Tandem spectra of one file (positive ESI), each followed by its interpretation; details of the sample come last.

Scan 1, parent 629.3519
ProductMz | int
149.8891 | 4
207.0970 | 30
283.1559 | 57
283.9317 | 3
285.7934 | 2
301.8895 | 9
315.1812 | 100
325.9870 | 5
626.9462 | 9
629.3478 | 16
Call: The ion at 315.1812 would be the monomer if this is a proton-bound dimer. Candidate ion formulas, none certain: C28H57N2O9S2+, score 0.55. It comes off at 213 s.

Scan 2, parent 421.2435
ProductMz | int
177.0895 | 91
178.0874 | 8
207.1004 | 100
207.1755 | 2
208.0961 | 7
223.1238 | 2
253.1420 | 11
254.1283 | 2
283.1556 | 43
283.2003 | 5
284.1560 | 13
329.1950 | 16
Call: Likely COCOCN(COC)c1nc(N(COC)COC)nc(N(COC)COC)n1 (C16H32N6O7, [M+H]+). Likely class: Organonitrogen compounds. (p = 0.76). It comes off at 174 s.
Fragment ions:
- 207.1004 = C12H15O3+
- 208.0961 = C11H14NO3+
Candidates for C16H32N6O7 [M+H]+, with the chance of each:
- 0.76 COCOCN(COC)c1nc(N(COC)COC)nc(N(COC)COC)n1
- 0.24 none of these

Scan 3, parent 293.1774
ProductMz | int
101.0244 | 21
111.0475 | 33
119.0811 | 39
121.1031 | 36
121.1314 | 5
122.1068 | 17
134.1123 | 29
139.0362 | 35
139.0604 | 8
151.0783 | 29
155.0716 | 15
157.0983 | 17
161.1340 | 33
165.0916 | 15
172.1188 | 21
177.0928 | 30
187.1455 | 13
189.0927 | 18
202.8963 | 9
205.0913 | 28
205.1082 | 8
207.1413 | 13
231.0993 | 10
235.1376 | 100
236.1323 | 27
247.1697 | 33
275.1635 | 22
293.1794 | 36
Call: Mass differences fit CH2O2 to 247.1697, C5H8O4 to 161.1340. It comes off at 195 s.

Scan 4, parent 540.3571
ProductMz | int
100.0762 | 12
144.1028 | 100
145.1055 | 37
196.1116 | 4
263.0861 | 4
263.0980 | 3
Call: Fragments with one fitting formula: 144.1028 C7H14NO2+, 100.0762 C5H10NO+. It comes off at 176 s.

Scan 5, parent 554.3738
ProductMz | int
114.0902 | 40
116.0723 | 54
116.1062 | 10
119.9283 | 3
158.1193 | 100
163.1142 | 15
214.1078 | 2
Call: Tentative composition C30H52NO8+. A better scan would help confirm this. Some main peaks are unassigned, so the spectrum may be mixed. It comes off at 180 s.

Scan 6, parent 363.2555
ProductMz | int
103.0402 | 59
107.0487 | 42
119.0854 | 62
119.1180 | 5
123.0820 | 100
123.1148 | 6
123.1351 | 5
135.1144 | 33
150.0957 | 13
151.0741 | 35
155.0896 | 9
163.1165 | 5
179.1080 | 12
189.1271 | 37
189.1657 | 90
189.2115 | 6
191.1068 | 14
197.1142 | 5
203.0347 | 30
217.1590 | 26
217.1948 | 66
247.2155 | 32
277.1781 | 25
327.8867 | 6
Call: Tentative composition C22H35O4+. A better scan would help confirm this. It comes off at 220 s.

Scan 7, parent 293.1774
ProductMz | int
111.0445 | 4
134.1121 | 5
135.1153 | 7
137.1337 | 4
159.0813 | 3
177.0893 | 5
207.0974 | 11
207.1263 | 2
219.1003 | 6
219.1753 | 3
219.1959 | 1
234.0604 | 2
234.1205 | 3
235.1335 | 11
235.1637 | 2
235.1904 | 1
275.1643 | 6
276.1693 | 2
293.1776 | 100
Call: Mass differences fit H2O to 275.1643, C2H2O3 to 219.1753. Fragments with one fitting formula: 111.0445 C6H7O2+. It comes off at 194 s.

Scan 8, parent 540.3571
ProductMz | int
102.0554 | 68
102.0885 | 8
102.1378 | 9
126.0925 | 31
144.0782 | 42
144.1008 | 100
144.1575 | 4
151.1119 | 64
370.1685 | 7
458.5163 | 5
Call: Fragments with one fitting formula: 102.0554 C4H8NO2+. Candidate ion formulas, none certain: C26H56NO6P2+, score 0.11. It comes off at 177 s.

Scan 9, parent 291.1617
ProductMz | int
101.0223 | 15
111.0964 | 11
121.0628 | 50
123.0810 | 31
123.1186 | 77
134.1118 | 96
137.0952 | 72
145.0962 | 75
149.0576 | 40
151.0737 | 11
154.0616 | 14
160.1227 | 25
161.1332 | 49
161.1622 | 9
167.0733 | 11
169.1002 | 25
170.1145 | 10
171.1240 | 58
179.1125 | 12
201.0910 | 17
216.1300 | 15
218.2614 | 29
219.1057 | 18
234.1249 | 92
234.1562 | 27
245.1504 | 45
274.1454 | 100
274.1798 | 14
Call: Tentative composition C17H23O4+. A better scan would help confirm this. Some main peaks are unassigned, so the spectrum may be mixed. It comes off at 200 s.

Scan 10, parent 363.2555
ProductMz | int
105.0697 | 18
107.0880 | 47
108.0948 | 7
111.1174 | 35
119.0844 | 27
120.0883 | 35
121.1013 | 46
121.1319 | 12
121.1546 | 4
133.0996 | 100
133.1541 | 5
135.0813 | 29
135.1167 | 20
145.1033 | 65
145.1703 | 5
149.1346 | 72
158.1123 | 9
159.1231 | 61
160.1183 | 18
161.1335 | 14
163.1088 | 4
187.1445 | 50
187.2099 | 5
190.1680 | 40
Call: Tentative composition C22H35O4+. Some main peaks are unassigned, so the spectrum may be mixed. It comes off at 216 s.

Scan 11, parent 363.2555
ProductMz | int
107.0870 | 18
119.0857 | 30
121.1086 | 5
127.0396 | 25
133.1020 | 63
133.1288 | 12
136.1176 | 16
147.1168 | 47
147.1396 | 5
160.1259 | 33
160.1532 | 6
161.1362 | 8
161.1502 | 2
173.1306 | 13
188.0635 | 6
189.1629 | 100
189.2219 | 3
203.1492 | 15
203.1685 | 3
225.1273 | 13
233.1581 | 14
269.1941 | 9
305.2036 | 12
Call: Tentative composition C22H35O4+. (p = 0.73). It comes off at 218 s.
Fragment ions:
- 119.0857 = C9H11+
- 127.0396 = C6H7O3+
- 133.1020 = C10H13+
- 147.1168 = C11H15+
- 189.1629 = C14H21+

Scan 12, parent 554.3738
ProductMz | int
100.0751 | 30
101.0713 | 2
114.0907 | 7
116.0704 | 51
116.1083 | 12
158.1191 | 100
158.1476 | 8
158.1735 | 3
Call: Tentative composition C30H52NO8+. A better scan would help confirm this. It comes off at 181 s.

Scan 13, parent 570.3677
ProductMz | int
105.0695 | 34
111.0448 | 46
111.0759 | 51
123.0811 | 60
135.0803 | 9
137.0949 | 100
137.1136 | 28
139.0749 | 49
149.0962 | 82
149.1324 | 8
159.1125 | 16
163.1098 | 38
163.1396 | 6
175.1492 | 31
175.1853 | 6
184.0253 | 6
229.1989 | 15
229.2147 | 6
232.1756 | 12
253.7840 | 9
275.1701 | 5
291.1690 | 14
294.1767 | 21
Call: Fragments with one fitting formula: 149.1324 C11H17+, 123.0811 C8H11O+, 111.0448 C6H7O2+, 105.0695 C8H9+. It comes off at 188 s.

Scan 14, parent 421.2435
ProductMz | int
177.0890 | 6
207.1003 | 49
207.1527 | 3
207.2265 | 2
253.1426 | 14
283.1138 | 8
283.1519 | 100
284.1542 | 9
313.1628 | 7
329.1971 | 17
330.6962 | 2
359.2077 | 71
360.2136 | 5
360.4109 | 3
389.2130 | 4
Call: Likely COCOCN(COC)c1nc(N(COC)COC)nc(N(COC)COC)n1 (C16H32N6O7, [M+H]+). Likely class: Organonitrogen compounds. (p = 0.74). It comes off at 175 s.
Fragment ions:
- 177.0890 = C7H9N6+
- 207.1003 = C12H15O3+
Candidates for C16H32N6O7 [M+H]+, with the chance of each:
- 0.74 COCOCN(COC)c1nc(N(COC)COC)nc(N(COC)COC)n1
- 0.26 none of these

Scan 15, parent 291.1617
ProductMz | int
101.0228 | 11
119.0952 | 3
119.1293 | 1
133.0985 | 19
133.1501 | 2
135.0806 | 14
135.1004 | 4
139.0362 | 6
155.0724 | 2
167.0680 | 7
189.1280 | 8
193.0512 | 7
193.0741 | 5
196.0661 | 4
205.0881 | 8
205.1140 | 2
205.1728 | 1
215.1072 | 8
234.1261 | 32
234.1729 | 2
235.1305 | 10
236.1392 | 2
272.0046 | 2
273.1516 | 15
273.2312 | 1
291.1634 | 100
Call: Fragments with one fitting formula: 135.1004 C6H15O3+, 101.0228 C4H5O3+. It comes off at 199 s.

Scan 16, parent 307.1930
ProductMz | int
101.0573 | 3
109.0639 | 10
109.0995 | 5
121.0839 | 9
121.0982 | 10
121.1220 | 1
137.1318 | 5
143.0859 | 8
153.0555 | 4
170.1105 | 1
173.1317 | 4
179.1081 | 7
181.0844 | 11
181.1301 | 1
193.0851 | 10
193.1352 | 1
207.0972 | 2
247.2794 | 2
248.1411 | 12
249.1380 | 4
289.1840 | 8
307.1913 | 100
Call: Candidate ion formulas, none certain: C18H27O4+, score 0.77. The first would be C18H26O4 as [M+H]+. Under C18H27O4+: assigned ions: 193.0851 C11H13O3+, 181.0844 C10H13O3+, 173.1317 C13H17+, 153.0555 C8H9O3+, 143.0859 C11H11+, 137.1318 C10H17+, 109.0639 C7H9O+. It comes off at 203 s.

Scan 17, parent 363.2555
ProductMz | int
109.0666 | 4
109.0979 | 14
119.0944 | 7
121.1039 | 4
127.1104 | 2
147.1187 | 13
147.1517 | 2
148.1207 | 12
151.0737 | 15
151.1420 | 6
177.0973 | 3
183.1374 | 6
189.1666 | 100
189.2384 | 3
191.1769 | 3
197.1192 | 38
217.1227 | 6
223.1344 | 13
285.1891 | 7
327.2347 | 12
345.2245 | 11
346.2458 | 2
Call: Tentative composition C22H35O4+. A better scan would help confirm this. Some main peaks are unassigned, so the spectrum may be mixed. It comes off at 218 s.

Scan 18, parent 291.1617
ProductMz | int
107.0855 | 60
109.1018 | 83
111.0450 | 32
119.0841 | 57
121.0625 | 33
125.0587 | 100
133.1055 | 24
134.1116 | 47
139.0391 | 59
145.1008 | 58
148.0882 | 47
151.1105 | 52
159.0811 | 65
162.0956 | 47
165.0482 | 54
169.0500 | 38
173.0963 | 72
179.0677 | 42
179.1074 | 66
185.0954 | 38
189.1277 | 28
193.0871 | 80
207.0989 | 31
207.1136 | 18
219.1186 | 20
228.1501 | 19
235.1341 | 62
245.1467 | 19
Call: Fragments with one fitting formula: 145.1008 C11H13+, 111.0450 C6H7O2+, 109.1018 C8H13+, 107.0855 C8H11+. It comes off at 202 s.

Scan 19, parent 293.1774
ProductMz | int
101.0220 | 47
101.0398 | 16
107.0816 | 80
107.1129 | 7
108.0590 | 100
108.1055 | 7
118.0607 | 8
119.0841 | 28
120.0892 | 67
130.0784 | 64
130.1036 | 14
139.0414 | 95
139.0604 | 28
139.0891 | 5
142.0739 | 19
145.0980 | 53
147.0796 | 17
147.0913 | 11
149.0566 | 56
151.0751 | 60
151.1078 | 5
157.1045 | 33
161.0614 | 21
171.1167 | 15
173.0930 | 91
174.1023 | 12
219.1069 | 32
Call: Fragments with one fitting formula: 171.1167 C13H15+, 147.0913 C9H11N2+. It comes off at 193 s.

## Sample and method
Sample origin: Salinispora mooreana
Instrument: 6520 Quadrupole Time-of-Flight LC/MS
Setting: isolation site: Red sea
Extract: ethyl acetate
Time: day 12
Strain: CNY_646
Medium: A1 medium
Dataset: Salinispora chemotyping project
